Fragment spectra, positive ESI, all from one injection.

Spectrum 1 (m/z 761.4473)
+++ (above 30% of base peak)	535.4337
++ (5-30%)	184.0735	325.2355 [C17H34NaO4+]	551.2503	761.4480 [C37H70NaO12S+ precursor]
+ (below 5%)	91.0574	195.0035	249.0043	285.2429	299.0625	307.2231
ID: Likely the lipid SQDG 28:0 (C37H70O12S, [M+Na]+). Elutes at 6.5 min.

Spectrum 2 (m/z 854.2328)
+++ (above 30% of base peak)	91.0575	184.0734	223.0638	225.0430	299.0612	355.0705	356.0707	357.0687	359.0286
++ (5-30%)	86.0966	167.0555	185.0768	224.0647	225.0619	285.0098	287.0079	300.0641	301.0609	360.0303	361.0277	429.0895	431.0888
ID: Low-mass fragments fit 86.0966 C5H12N+. No confident formula. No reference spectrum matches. Elutes at 7.4 min.

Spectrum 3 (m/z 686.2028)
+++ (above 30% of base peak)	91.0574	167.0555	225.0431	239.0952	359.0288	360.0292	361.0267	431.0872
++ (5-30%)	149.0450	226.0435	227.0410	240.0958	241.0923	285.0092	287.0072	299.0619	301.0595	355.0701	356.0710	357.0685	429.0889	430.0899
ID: Reads as siloxane background ion. A better scan would help confirm this. Elutes at 7.4 min.

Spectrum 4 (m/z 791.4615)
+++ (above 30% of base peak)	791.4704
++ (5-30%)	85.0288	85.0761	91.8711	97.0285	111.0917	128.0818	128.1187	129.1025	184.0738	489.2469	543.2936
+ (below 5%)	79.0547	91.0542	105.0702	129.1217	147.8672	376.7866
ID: Low-mass fragments fit 128.0818 C5H10N3O+, 111.0917 C6H11N2+, 105.0702 C8H9+, 91.0542 C7H7+, 85.0761 C4H9N2+, 85.0288 C4H5O2+, 79.0547 C6H7+. Often a marker: 91.0542 (benzyl or tropylium); isomers are possible. No confident formula. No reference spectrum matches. Elutes at 6.8 min.

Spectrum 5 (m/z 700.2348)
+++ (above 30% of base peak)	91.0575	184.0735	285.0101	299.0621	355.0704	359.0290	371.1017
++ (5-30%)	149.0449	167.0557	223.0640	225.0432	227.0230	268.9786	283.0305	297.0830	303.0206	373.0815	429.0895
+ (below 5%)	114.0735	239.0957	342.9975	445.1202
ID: Reads as siloxane background ion. Elutes at 6.1 min.

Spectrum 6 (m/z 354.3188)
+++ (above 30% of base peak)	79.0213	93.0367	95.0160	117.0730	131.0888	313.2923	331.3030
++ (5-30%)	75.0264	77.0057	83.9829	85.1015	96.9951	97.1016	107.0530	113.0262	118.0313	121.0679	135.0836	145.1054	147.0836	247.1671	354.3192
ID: Low-mass fragments fit 97.1016 C7H13+, 85.1015 C6H13+. No confident formula. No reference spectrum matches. Elutes at 7.5 min.

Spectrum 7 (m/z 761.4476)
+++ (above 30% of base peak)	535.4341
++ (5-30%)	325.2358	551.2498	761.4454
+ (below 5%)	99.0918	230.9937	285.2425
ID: Likely the lipid SQDG 28:0 (C37H70O12S, [M+Na]+). Elutes at 6.9 min.

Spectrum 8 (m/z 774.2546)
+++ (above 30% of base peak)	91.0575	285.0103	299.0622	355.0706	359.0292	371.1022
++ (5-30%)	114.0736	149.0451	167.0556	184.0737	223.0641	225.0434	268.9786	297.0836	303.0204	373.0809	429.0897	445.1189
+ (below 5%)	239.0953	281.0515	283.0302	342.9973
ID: Reads as siloxane background ion. Elutes at 7.1 min.

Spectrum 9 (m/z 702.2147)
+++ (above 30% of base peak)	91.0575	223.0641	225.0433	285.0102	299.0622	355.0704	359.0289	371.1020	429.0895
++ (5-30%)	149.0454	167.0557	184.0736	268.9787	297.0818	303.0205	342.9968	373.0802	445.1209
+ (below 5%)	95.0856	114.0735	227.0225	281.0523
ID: Reads as siloxane background ion. Elutes at 6.3 min.

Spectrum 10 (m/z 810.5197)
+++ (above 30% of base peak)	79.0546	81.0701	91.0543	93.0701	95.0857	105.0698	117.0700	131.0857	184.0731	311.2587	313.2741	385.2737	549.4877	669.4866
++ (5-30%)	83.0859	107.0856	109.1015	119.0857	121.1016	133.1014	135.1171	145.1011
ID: Low-mass fragments fit 145.1011 C11H13+, 135.1171 C10H15+, 133.1014 C10H13+, 131.0857 C10H11+, 121.1016 C9H13+, 119.0857 C9H11+, 117.0700 C9H9+, 109.1015 C8H13+, 107.0856 C8H11+, 105.0698 C8H9+, 95.0857 C7H11+, 93.0701 C7H9+, 91.0543 C7H7+, 83.0859 C6H11+, 81.0701 C6H9+, 79.0546 C6H7+. Often a marker: 91.0543 (benzyl or tropylium); isomers are possible. No confident formula. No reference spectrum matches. Elutes at 6.5 min.

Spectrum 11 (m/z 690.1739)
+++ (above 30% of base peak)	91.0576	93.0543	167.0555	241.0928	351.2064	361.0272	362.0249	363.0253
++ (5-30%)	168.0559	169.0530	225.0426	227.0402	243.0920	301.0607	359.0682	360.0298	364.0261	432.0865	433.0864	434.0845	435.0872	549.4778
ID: Low-mass fragments fit 93.0543 C3H9O3+. No confident formula. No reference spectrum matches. Elutes at 7.3 min.

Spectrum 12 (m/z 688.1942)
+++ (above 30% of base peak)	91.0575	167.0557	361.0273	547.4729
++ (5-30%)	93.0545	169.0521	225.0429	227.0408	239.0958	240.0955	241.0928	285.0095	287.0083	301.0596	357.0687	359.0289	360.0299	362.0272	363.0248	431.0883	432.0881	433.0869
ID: Reads as siloxane background ion. A better scan would help confirm this. Elutes at 7.3 min.

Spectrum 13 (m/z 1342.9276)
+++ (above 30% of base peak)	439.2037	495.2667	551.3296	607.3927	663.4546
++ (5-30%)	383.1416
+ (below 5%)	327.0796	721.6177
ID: The ion is C84H130NO8P2+. This ion alone may not settle the call. Some main peaks are unassigned, so the spectrum may be mixed. Elutes at 6.8 min.

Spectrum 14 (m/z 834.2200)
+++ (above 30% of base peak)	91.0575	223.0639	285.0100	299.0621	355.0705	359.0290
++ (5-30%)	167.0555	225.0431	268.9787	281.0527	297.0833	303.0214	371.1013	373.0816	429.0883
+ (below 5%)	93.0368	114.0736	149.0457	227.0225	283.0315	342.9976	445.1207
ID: Reads as siloxane background ion. Elutes at 7.1 min.

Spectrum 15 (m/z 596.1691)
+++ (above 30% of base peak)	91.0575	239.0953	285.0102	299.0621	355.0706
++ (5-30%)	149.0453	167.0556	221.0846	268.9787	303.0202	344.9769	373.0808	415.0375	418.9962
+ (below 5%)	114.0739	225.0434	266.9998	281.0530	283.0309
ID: Reads as siloxane background ion. Elutes at 6.7 min.

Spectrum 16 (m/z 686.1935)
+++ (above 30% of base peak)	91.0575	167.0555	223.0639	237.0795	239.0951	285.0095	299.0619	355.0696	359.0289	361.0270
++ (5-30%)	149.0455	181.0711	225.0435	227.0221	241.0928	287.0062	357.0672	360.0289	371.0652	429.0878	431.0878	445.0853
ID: Reads as siloxane background ion. Elutes at 7.2 min.

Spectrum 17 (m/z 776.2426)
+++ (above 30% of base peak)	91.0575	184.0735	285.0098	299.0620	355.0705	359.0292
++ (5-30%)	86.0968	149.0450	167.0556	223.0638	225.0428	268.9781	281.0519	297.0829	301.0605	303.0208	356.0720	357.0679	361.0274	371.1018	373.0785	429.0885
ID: Reads as siloxane background ion. Elutes at 7.2 min.

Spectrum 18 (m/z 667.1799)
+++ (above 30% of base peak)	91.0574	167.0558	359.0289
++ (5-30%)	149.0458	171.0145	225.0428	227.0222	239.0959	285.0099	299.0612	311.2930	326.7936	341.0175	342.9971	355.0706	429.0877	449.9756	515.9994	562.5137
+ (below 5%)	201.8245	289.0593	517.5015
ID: Reads as siloxane background ion. Elutes at 7.3 min.

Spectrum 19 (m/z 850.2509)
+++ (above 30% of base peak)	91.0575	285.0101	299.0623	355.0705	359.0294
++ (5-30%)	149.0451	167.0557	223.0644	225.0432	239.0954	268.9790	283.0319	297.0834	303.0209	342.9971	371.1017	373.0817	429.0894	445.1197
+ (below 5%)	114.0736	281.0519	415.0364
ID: Reads as siloxane background ion. Elutes at 6.2 min.

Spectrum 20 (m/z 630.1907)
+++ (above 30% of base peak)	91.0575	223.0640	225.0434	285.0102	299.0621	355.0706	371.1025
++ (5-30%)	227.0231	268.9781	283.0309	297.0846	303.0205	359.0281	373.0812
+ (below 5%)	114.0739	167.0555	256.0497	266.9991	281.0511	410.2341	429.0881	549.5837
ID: Reads as siloxane background ion. Elutes at 7.4 min.

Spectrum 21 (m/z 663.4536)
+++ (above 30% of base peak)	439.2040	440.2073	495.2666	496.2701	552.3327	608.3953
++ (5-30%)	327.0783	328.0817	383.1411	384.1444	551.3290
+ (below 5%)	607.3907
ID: [M+H]+ of C42H63O4P, probably Tris(2,4-di-tert-butylphenyl)phosphate, CC(C)(C)c1ccc(OP(=O)(Oc2ccc(C(C)(C)C)cc2C(C)(C)C)Oc2ccc(C(C)(C)C)cc2C(C)(C)C)c(C(C)(C)C)c1. Elutes at 6.8 min.

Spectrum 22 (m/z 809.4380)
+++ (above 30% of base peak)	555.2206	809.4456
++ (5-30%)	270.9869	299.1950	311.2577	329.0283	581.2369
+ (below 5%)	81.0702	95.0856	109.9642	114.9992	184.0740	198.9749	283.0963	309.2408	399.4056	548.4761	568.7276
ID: Low-mass fragments fit 95.0856 C7H11+, 81.0702 C6H9+. No confident formula. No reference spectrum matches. Elutes at 7.3 min.

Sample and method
Mass spectrometer: Q Exactive
Sample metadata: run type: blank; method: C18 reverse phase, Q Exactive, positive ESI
Dataset: Lab ETNP 2017 and 2018
MassIVE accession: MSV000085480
